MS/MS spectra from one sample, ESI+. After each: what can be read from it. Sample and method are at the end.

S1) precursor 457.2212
≤ 5 %	439.2504, 439.2021, 413.2329, 383.1834 [C23H27O5+], 379.1898 [C24H27O4+], 351.1955, 337.1792 [C22H25O3+]
5–20 %	425.1954 [C25H29O6+], 397.1997 [C24H29O5+]
> 20 %	457.2224 [C26H33O7+ precursor]
Likely formula C26H32O7 ([M+H]+, ion C26H33O7+). Eluted at 8.9 min.
Structure candidates for C26H32O7 [M+H]+, most likely first: Berkeleydione, C=C1C2(C)CC3C(C)=C4CC(=O)OC(C)(C)C4=CCC3(C)C1(C(=O)OC)C(=O)C(C)(O)C2=O (7%) | preaustinoid A3, C=C1C2(C)CC3=C(C)C4(C=CC(=O)OC4(C)C)CCC3(C)C1(C(=O)OC)C(=O)C(C)(O)C2=O (7%) | Dhilirolide F, C=C1C2(C)CC3C(C)=C4CC(=O)OC(C)(C)C4=CCC3(C)C1(C(=O)OC)C(O)(C(C)=O)C2=O (5%) | none of these (81%)

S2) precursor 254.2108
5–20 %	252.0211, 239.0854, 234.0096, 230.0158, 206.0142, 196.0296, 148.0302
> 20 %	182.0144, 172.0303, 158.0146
Ion formula C15H28NO2+; adduct and structure open. This scan alone may not settle the call. Eluted at 9.1 min.

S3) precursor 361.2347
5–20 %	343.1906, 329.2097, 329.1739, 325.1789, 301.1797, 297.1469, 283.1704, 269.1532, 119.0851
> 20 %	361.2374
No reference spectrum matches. No formula scored well. By mass alone: 119.0851 C9H11+. Eluted at 9.6 min.

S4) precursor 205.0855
> 20 %	187.1107, 177.1264, 177.0902 [C11H13O2+], 173.0954, 173.0593 [C11H9O2+], 159.1165, 145.1006, 145.0637 [C10H9O+], 135.1160, 131.0848 [C10H11+]
Best ion formula, uncertain: C12H13O3+. Eluted at 9.9 min.

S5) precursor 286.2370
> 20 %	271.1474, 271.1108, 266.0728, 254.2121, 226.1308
Ion formula C16H32NO3+; adduct and structure open. This scan alone may not settle the call. Eluted at 9.1 min.

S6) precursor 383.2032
≤ 5 %	328.1433, 281.1350 [C13H22NaO5+], 268.1233, 207.0623 [C9H12NaO4+]
5–20 %	327.1406 [C14H24NaO7+], 267.1196 [C12H20NaO5+]
> 20 %	383.2030 [C18H32NaO7+ precursor]
[M+Na]+ of C18H32O7, probably Tributyl citrate, CCCCOC(=O)CC(O)(CC(=O)OCCCC)C(=O)OCCCC. Class: Carboxylic acids and derivatives. Eluted at 9.8 min.
Structure candidates for C18H32O7 [M+Na]+, most likely first: Tributyl citrate, CCCCOC(=O)CC(O)(CC(=O)OCCCC)C(=O)OCCCC (86%) | tris(2-methylpropyl) 2-hydroxypropane-1,2,3-tricarboxylate, CC(C)COC(=O)CC(O)(CC(=O)OCC(C)C)C(=O)OCC(C)C (6%) | none of these (8%)

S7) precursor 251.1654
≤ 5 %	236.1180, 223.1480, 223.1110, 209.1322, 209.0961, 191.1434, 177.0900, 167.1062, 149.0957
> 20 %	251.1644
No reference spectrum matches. No formula scored well. Mass differences fit C2H4O2 to 191.1434. By mass alone: 167.1062 C10H15O2+, 149.0957 C10H13O+. Eluted at 9.3 min.

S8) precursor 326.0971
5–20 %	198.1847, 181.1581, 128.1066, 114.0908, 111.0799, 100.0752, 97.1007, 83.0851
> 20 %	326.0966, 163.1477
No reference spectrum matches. No formula scored well. By mass alone: 128.1066 C7H14NO+, 114.0908 C6H12NO+, 111.0799 C7H11O+, 100.0752 C5H10NO+, 97.1007 C7H13+, 83.0851 C6H11+. Eluted at 9.3 min.

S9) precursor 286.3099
≤ 5 %	271.1107, 268.2990 [C18H38N+], 58.0648 [C3H8N+]
> 20 %	286.3098 [C18H40NO+ precursor]
Likely formula C18H39NO ([M+H]+, ion C18H40NO+). Eluted at 9.3 min.

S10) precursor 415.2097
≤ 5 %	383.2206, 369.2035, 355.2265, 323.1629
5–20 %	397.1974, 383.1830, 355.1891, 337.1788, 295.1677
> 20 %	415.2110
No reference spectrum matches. Tentative formulas, best first: C24H31O6+ (77% of fragment height). Assuming C24H31O6+: main product ions: 383.1830 C23H27O5+, 369.2035 C23H29O4+, 355.1891 C22H27O4+, 337.1788 C22H25O3+, 323.1629 C21H23O3+, 295.1677 C20H23O2+. Mass differences fit H2O to 397.1974, CH4O to 383.1830, CH2O2 to 369.2035, C2H4O2 to 355.1891. Eluted at 9.0 min.

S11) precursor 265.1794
≤ 5 %	237.1609, 237.1265, 223.1482, 223.1113, 209.1164 [C12H17O3+], 181.1217 [C11H17O2+]
5–20 %	233.1164, 191.1060 [C12H15O2+], 163.1111 [C11H15O+]
> 20 %	265.1784 [C16H25O3+ precursor]
Best ion formula, uncertain: C16H25O3+. Eluted at 9.7 min.

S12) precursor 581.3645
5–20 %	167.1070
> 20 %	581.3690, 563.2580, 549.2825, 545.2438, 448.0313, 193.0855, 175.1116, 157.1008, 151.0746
Best ion formula, uncertain: C30H54NaO9+. Another ion of the same compound would help confirm this. Eluted at 9.6 min.

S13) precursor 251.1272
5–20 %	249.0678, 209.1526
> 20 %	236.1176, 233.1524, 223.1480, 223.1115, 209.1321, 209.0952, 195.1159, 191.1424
Ion formula C14H19O4+; adduct and structure open. This scan alone may not settle the call. Eluted at 9.1 min.

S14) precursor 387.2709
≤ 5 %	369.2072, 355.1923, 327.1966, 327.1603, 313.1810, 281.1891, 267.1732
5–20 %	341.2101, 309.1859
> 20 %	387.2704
Best ion formula, uncertain: C19H40NaO6+. Another ion of the same compound would help confirm this. Eluted at 9.1 min.

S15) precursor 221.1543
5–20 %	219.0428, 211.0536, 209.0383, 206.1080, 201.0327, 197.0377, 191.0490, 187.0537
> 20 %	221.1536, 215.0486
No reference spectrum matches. No formula scored well. Eluted at 9.7 min.

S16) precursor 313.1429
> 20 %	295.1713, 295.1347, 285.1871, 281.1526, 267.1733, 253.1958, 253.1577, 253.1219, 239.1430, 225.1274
Ion formula C19H21O4+; adduct and structure open. Eluted at 9.7 min.

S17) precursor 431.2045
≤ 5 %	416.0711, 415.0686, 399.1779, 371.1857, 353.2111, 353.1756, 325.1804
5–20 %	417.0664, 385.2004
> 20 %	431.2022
Ion formula C24H31O7+; adduct and structure open. This scan alone may not settle the call. Eluted at 8.9 min.

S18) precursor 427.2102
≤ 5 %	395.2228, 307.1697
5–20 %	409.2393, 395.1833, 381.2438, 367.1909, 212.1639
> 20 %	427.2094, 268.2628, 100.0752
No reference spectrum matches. No formula scored well. Mass differences fit CH4O to 395.1833. By mass alone: 100.0752 C5H10NO+. Eluted at 9.1 min.

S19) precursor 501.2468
> 20 %	483.2288, 469.2247, 457.2193 [C26H33O7+], 423.2525 [C27H35O4+], 363.1939 [C24H27O3+], 335.1627 [C22H23O3+], 215.1054 [C14H15O2+], 177.0896 [C11H13O2+], 175.1102 [C12H15O+], 133.0999 [C10H13+]
Best ion formula, uncertain: C28H37O8+. Eluted at 8.9 min.

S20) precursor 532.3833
> 20 %	528.0059, 277.2148 [C18H29O2+ from *CCOCCOc1ccc(C(C)(C)CC(C)(C)C)cc1], 233.1913, 165.0907 [C10H13O2+], 133.0858, 121.0647 [C8H9O+], 89.0592
[M+NH4]+ of C28H50O8, probably CC(C)(C)CC(C)(C)c1ccc(OCCOCCOCCOCCOCCOCCOCCO)cc1. Class: Benzene and substituted derivatives. Eluted at 9.6 min.
Structure candidates for C28H50O8 [M+NH4]+, most likely first: CC(C)(C)CC(C)(C)c1ccc(OCCOCCOCCOCCOCCOCCOCCO)cc1 (75%) | none of these (25%)

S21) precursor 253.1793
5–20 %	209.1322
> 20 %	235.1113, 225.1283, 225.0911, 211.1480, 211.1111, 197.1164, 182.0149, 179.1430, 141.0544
Likely formula C15H24O3 ([M+H]+, ion C15H25O3+). Eluted at 9.0 min.

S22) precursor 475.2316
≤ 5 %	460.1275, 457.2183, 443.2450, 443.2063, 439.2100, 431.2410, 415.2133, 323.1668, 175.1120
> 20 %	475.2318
Ion formula C26H35O8+; adduct and structure open. Eluted at 9.3 min.

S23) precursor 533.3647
≤ 5 %	528.0008, 501.2492, 497.2644, 497.2133, 187.1118 [C13H15O+], 173.0947 [C12H13O+], 133.1007 [C10H13+], 121.1010 [C9H13+], 95.0851 [C7H11+]
> 20 %	533.3635 [C26H54NaO9+ precursor]
Ion formula C26H54NaO9+; adduct and structure open. Class: Organooxygen compounds. Another ion of the same compound would help confirm this. Eluted at 9.4 min.

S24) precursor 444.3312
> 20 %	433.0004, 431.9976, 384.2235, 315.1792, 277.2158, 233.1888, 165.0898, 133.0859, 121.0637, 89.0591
Ion formula C24H46NO6+; adduct and structure open. Eluted at 9.6 min.

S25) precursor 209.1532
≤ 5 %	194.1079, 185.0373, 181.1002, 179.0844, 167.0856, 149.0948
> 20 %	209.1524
Ion formula C13H21O2+; adduct and structure open. This scan alone may not settle the call. Eluted at 9.4 min.

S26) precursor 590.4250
5–20 %	147.0798 [C10H11O+], 71.0850 [C5H11+]
> 20 %	291.2309 [C19H31O2+], 247.2048 [C17H27O+], 177.1113, 165.0905 [C10H13O2+], 133.0854, 121.0643 [C8H9O+], 89.0592, 85.1006 [C6H13+]
[M+NH4]+ of C31H56O9; a weak lead is CCCCCCCCCc1ccc(OCCOCCOCCOCCOCCOCCOCCOCCO)cc1 or something close to it. Class: Phenol ethers. Eluted at 9.9 min.
Structure candidates for C31H56O9 [M+NH4]+, most likely first: CCCCCCCCCc1ccc(OCCOCCOCCOCCOCCOCCOCCOCCO)cc1 (30%) | CCCCCCC(C)(C)c1ccc(OCCOCCOCCOCCOCCOCCOCCOCCO)cc1 (20%) | none of these (50%)

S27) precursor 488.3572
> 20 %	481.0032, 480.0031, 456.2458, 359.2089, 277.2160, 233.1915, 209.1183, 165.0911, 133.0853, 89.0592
Ion formula C26H50NO7+; adduct and structure open. Eluted at 9.6 min.

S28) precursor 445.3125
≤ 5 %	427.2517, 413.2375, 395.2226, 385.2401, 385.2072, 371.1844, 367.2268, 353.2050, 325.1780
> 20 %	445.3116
Best ion formula, uncertain: C22H46NaO7+. Another ion of the same compound would help confirm this. Eluted at 9.5 min.

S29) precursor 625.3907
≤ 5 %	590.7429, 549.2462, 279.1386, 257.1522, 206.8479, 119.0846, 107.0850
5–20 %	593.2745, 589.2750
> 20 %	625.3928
Ion formula C32H58NaO10+; adduct and structure open. Another ion of the same compound would help confirm this. Eluted at 9.5 min.

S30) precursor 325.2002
≤ 5 %	265.1576, 265.1223, 251.1457
5–20 %	269.1372 [C14H21O5+]
> 20 %	237.1113 [C13H17O4+], 209.1166 [C12H17O3+]
Likely formula C18H28O5 ([M+H]+, ion C18H29O5+). This scan alone may not settle the call. Eluted at 9.2 min.

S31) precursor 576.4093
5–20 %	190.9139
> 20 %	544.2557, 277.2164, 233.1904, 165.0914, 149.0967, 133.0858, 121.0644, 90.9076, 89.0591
Best ion formula, uncertain: C30H58NO9+. Eluted at 9.6 min.

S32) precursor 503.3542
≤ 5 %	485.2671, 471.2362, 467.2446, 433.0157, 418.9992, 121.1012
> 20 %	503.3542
Ion formula C25H52NaO8+; adduct and structure open. Another ion of the same compound would help confirm this. Eluted at 9.8 min.

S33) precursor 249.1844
≤ 5 %	194.1253, 137.0594
> 20 %	249.1844 [C16H25O2+ precursor], 193.1219 [C12H17O2+ from *c1cc(C(C)=O)cc(C(C)(C)C)c1O]
[M+H]+ of C16H24O2, probably 3',5'-Bis(tert-butyl)-4'-hydroxyacetophenone, CC(=O)c1cc(C(C)(C)C)c(O)c(C(C)(C)C)c1. Eluted at 9.5 min.
Structure candidates for C16H24O2 [M+H]+, most likely first: 3',5'-Bis(tert-butyl)-4'-hydroxyacetophenone, CC(=O)c1cc(C(C)(C)C)c(O)c(C(C)(C)C)c1 (75%) | 1-(3,5-ditert-butyl-2-hydroxyphenyl)ethanone, CC(=O)c1cc(C(C)(C)C)cc(C(C)(C)C)c1O (3%) | 7-tert-butyl-2,2,8-trimethyl-3,4-dihydrochromen-6-ol, Cc1c2c(cc(O)c1C(C)(C)C)CCC(C)(C)O2 (3%) | none of these (19%)

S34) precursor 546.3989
5–20 %	209.1164 [C12H17O3+], 85.1007 [C6H13+], 71.0851 [C5H11+]
> 20 %	291.2310 [C19H31O2+], 247.2050 [C17H27O+], 177.1118, 165.0905 [C10H13O2+], 133.0855, 121.0644 [C8H9O+], 89.0592
[M+NH4]+ of C29H52O8; a weak lead is CCCCCCCCCc1ccc(OCCOCCOCCOCCOCCOCCOCCO)cc1 or something close to it. Class: Benzene and substituted derivatives. Eluted at 10.0 min.
Structure candidates for C29H52O8 [M+NH4]+, most likely first: CCCCCCCCCc1ccc(OCCOCCOCCOCCOCCOCCOCCO)cc1 (22%) | CCCCCCC(C)(C)c1ccc(OCCOCCOCCOCCOCCOCCOCCO)cc1 (18%) | none of these (60%)

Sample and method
Source given for the study: environmental samples
Instrument: Q Exactive
Run details: setting: Eastern Tropical North Pacific, deep water (>500 m); material: deep seawater dissolved organic matter
Title: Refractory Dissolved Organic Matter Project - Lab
